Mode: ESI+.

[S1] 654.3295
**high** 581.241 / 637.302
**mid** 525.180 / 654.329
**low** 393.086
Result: Best ion formula, uncertain: C33H54NO8P2+. Observed at 2.8 min.

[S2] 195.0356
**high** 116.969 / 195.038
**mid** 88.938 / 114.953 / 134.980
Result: Likely inorganic or metal-containing ion. (p = 0.80). Observed at 3.0 min.

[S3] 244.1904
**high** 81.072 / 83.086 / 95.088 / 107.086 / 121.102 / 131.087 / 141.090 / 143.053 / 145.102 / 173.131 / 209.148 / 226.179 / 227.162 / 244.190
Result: Ion formula C13H26NO3+; adduct and structure open. Observed at 3.1 min.

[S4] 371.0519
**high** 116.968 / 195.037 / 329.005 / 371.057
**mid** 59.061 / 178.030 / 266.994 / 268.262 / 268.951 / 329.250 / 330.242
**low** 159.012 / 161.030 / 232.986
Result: Likely metal adduct ion. (p = 0.78). Observed at 3.3 min.

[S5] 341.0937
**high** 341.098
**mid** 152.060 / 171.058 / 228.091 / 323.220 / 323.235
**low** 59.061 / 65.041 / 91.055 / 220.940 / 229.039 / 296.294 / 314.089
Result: Fragments with one fitting formula: 91.055 C7H7+, 59.061 C2H7N2+. Often a marker: 91.055 (benzyl or tropylium); isomers are possible. Observed at 3.3 min.

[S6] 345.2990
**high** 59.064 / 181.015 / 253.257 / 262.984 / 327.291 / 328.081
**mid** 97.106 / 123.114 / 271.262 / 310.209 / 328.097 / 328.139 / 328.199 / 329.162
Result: Precursor loses H2O to 327.291. Ion formula C20H41O4+; adduct and structure open. Much of the strong signal is not assigned to this ion. Observed at 3.4 min.

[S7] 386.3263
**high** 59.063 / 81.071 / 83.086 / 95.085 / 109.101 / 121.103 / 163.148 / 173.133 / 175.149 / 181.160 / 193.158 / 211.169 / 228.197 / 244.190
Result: Fragments with one fitting formula: 173.133 C13H17+, 163.148 C12H19+, 95.085 C7H11+. Tentative formulas, best first: C22H44NO4+ 0.78. Observed at 3.4 min.

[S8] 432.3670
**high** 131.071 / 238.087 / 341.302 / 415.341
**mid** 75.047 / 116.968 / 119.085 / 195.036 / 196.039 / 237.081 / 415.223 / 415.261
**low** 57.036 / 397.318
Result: Best ion formula, uncertain: C24H50NO5+. This scan alone may not settle the call. Observed at 4.2 min.

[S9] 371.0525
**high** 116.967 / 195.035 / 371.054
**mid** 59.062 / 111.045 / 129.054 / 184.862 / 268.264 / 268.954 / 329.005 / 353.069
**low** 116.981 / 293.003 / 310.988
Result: Likely metal adduct ion. This scan alone may not settle the call. (p = 0.68). Observed at 4.3 min.

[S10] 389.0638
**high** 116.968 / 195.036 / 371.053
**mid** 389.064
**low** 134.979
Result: The ion at 195.036 would be the monomer if this is a proton-bound dimer. Observed at 4.5 min.

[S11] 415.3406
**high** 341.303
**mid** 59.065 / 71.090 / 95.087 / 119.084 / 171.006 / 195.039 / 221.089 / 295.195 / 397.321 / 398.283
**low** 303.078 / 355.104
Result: Ion formula C24H47O5+; adduct and structure open. This scan alone may not settle the call. Observed at 4.5 min.

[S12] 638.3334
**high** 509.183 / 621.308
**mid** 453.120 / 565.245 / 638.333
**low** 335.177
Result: Precursor loses NH3 to 621.308. Best ion formula, uncertain: C33H54NO7P2+. Another ion of the same compound would help confirm this. Observed at 4.7 min.

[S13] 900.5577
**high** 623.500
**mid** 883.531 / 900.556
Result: C47H83NO13P+; most likely C47H79O13P as [M+NH4]+. No structure assigned. Likely class: Glycerophospholipids. (p = 0.90). Observed at 5.1 min.

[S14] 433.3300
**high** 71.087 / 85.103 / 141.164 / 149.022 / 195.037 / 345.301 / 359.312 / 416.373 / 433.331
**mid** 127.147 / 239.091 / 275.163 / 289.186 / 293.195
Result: Ion formula C27H45O4+; adduct and structure open. This scan alone may not settle the call. Observed at 5.1 min.

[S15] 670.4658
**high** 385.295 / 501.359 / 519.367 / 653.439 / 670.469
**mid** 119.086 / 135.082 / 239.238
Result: Best ion formula, uncertain: C40H64NO7+. (p = 0.62). Observed at 5.2 min.

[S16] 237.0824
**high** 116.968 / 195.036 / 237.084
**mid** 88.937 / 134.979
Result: Likely calcium adduct ion: CaC8H21O3S+. (p = 0.93). Observed at 5.3 min.

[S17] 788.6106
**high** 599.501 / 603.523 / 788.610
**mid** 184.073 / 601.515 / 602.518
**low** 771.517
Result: Best ion formula, uncertain: C44H87NO8P+. This scan alone may not settle the call. Observed at 5.4 min.

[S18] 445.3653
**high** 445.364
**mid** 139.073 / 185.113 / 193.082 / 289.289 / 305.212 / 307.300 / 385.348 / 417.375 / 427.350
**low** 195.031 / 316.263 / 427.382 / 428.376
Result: Not annotated. Observed at 5.7 min.

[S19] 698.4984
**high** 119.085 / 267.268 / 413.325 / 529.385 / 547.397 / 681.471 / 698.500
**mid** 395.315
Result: Best ion formula, uncertain: C42H68NO7+. (p = 0.64). Observed at 5.9 min.
Candidates for C42H64O7 [M+NH4]+, with the chance of each: CCCCCCCCCCCCCCCCCC(=O)OCC(O)C1OC(c2ccc(C)c(C)c2)OC2COC(c3ccc(C)c(C)c3)OC21: 0.23; something else: 0.77

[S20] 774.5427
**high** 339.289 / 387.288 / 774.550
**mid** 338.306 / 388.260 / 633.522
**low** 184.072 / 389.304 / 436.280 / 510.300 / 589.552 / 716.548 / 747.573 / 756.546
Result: Ion formula C45H77NO7P+; adduct and structure open. Likely class: Glycerophospholipids. This scan alone may not settle the call. (p = 0.92). Observed at 6.5 min.

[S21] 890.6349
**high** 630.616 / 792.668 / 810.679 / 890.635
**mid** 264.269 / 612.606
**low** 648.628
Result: Ion formula C48H92NO11S+; adduct and structure open. Observed at 6.8 min.

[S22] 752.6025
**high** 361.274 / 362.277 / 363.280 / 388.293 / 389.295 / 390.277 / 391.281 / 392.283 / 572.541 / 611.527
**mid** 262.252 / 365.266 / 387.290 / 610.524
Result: Precursor loses C6H12O6 to 572.541. C44H82NO8+; most likely C44H81NO8 as [M+H]+. No structure assigned. Likely class: Sphingolipids. (p = 0.89). Observed at 6.8 min.

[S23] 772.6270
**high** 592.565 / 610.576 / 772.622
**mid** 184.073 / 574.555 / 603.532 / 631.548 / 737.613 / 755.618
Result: Precursor loses C6H10O5 to 610.576, C6H12O6 to 592.565. Observed at 7.1 min.

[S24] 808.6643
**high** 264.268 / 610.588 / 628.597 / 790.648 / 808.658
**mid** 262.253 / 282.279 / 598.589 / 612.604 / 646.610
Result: Ion formula C48H90NO8+; adduct and structure open. Likely class: Sphingolipids. (p = 1.00). Observed at 7.5 min.

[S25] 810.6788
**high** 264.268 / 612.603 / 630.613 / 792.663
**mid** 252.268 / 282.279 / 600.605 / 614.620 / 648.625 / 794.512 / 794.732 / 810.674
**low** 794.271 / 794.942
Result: Best ion formula, uncertain: C48H92NO8+. Another ion of the same compound would help confirm this. Observed at 7.9 min.

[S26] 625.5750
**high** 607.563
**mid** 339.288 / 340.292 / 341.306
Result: Best ion formula, uncertain: C39H77O5+. Another ion of the same compound would help confirm this. Observed at 9.0 min.

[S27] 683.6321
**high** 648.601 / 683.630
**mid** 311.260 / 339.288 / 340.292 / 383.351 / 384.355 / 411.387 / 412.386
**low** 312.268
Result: Precursor loses H2O + NH3 to 648.601. Best ion formula, uncertain: C42H84NO5+. What was isolated is the M+1 isotope of that ion. Observed at 9.2 min.

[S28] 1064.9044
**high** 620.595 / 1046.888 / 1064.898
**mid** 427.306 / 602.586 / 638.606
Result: C64H122NO10+; most likely C64H121NO10 as [M+H]+. No structure assigned. Observed at 9.7 min.

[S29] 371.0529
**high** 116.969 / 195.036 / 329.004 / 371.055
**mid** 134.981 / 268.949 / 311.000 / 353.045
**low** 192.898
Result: Likely metal adduct ion. (p = 0.78). Observed at 10.8 min.

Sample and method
Organism or sample type: Mus musculus
Strain: BKS (C57BLKS/J)
Time: 36 weeks of age
Material: sciatic nerve
Treatment: high-fat diet (54% kcal lard)
Genotype: wild type
Method: QTOF positive mode
Dataset: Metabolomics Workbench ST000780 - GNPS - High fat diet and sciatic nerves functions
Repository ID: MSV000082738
